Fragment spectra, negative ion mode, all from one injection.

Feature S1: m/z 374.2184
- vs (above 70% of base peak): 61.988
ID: Best ion formula, uncertain: C18H32NO7-. (p = 0.83). Energy setting: 27.5.

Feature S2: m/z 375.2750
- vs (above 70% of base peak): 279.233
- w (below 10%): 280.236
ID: Candidate ion formulas, none certain: C20H39O6-, score 0.78. If right, neutral C20H40O6, [M-H]-. Energy setting: 27.5.

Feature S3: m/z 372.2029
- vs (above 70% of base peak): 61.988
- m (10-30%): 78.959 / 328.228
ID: Best ion formula, uncertain: C18H30NO7-. (p = 0.52). Energy setting: 27.5.

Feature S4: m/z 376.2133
- vs (above 70% of base peak): 130.087 [C6H12NO2-]
- s (30-70%): 376.213 [precursor]
- w (below 10%): 59.014 [C2H3O2-] / 61.988 / 124.052 / 138.068 / 139.076 [C8H11O2-]
ID: Ion C21H30NO5-, likely [M-H]- of C21H31NO5; structure open. (p = 0.74). Energy setting: 27.5.

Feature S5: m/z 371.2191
- vs (above 70% of base peak): 371.219 [precursor]
- s (30-70%): 83.050 [C5H7O-] / 243.172 [C12H23N2O3- from *NCCCCCCNC(=O)CCCCC(=O)O]
- m (10-30%): 81.035 [C5H5O-] / 100.077 [C5H10NO-] / 199.182 [C11H23N2O-] / 225.161 [C12H21N2O2-] / 353.209 [C18H29N2O5-]
- w (below 10%): 61.988 / 269.151
ID: [M-H]- of C18H32N2O6, probably O=C(O)CCCCC(=O)NCCCCCCNC(=O)CCCCC(=O)O. (p = 0.78). Energy setting: 27.5.
Possible structures for C18H32N2O6 [M-H]- (probability): O=C(O)CCCCC(=O)NCCCCCCNC(=O)CCCCC(=O)O 0.78; not listed 0.22

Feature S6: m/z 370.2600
- vs (above 70% of base peak): 171.103 [C9H15O3-] / 297.244 [C18H33O3-]
- s (30-70%): 88.040 [C3H6NO2-] / 182.118 [C10H16NO2-] / 307.248 / 311.224 / 370.260 [precursor]
- m (10-30%): 87.009 [C3H3O3-] / 116.928 / 125.097 [C8H13O-] / 281.250 / 306.243 [C19H32NO2-]
- w (below 10%): 53.020 / 117.848 / 122.882 / 179.804 / 180.029 / 288.795
ID: Best ion formula, uncertain: C20H36NO5-. (p = 0.84). Energy setting: 27.5.
Possible structures for C20H37NO5 [M-H]- (probability): 2-(hexadecanoylamino)butanedioic acid, CCCCCCCCCCCCCCCC(=O)NC(CC(=O)O)C(=O)O 0.06; CC(NC(=O)CCCCCCCCCCCCCCCC(=O)O)C(=O)O (in silico) 0.03; 18-(carboxymethylamino)-18-oxooctadecanoic acid, O=C(O)CCCCCCCCCCCCCCCCC(=O)NCC(=O)O (in silico) 0.03; not listed 0.88

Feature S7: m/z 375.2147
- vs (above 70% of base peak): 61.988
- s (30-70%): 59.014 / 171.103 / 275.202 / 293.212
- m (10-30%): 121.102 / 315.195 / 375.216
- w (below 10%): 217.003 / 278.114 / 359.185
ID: By mass alone: 171.103 C9H15O3-, 121.102 C9H13-, 59.014 C2H3O2-. Energy setting: 27.5.

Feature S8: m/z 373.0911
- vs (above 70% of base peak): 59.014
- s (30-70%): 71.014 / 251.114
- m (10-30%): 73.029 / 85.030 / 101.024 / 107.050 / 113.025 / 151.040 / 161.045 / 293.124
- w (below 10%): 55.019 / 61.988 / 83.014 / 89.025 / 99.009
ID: Mass differences fit HPO3 to 293.124. By mass alone: 161.045 C6H9O5-, 113.025 C5H5O3-, 107.050 C7H7O-, 101.024 C4H5O3-, 89.025 C3H5O3-, 85.030 C4H5O2-, 83.014 C4H3O2-, 73.029 C3H5O2-, 71.014 C3H3O2-, 59.014 C2H3O2-. Candidate ion formulas, none certain: C12H22O11P-, score 0.47. Energy setting: 27.5.

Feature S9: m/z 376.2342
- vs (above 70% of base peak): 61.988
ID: Best ion formula, uncertain: C18H34NO7-. (p = 0.81). Energy setting: 27.5.

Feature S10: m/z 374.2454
- vs (above 70% of base peak): 374.245 [precursor]
- m (10-30%): 59.014 [C2H3O2-] / 61.988 / 217.003 / 232.109 [C12H14N3O2-]
- w (below 10%): 74.025 [C2H4NO2-] / 101.061 [C5H9O2-] / 124.077 / 174.993 / 189.103 [C11H13N2O-] / 289.180 [C18H25O3-] / 290.188 [C16H24N3O2-] / 316.167 [C17H22N3O3-] / 330.244 / 358.216
ID: Best ion formula, uncertain: C21H32N3O3-. (p = 0.80). Energy setting: 27.5.

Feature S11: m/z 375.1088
- vs (above 70% of base peak): 93.035 [C6H5O-] / 137.024 [C7H5O3-]
- w (below 10%): 59.014 [C2H3O2-] / 96.960
ID: Ion C19H19O8-, likely [M-H]- of C19H20O8; structure open. (p = 0.81). Energy setting: 27.5.

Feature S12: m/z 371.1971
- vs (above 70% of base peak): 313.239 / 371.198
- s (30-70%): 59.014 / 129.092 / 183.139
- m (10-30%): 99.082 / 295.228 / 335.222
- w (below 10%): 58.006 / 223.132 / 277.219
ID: By mass alone: 129.092 C7H13O2-, 99.082 C6H11O-, 59.014 C2H3O2-. Energy setting: 27.5.

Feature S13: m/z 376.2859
- vs (above 70% of base peak): 116.072 [C5H10NO2-]
- s (30-70%): 376.286 [precursor]
ID: Likely the lipid FA 18:3 amide of valine (C23H39NO3, [M-H]-). (p = 0.75). Energy setting: 27.5.

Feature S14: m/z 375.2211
- vs (above 70% of base peak): 279.233 [C18H31O2-]
ID: Best ion formula, uncertain: C19H35O5S-. (p = 0.81). Energy setting: 27.5.

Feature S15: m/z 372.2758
- vs (above 70% of base peak): 299.259 [C18H35O3-]
- s (30-70%): 253.254 [C17H33O-]
- w (below 10%): 251.238 [C17H31O-]
ID: Best ion formula, uncertain: C20H38NO5-. (p = 0.88). Energy setting: 27.5.

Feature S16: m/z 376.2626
- vs (above 70% of base peak): 340.286 [C20H38NO3-]
- s (30-70%): 102.056 [C4H8NO2-]
- m (10-30%): 99.926 / 116.928 / 296.296 [C19H38NO-]
- w (below 10%): 84.045 [C4H6NO-] / 115.920 / 254.250 / 277.217 / 278.222 / 322.276 [C20H36NO2-] / 341.289
ID: Best ion formula, uncertain: C20H39ClNO3-. (p = 0.74). Energy setting: 27.5.
Possible structures for C20H39NO3 [M+Cl]- (probability): GABA-C16:0, CCCCCCCCCCCCCCCC(=O)NCCCC(=O)O 0.31; 16-(butanoylamino)hexadecanoic acid, CCCC(=O)NCCCCCCCCCCCCCCCC(=O)O 0.10; not listed 0.59

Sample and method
Species named by the depositors: Zea mays
Mass spectrometer: Q Exactive
Title: Reference metabolome of Zea mays, several tissues, redundant spectra removed
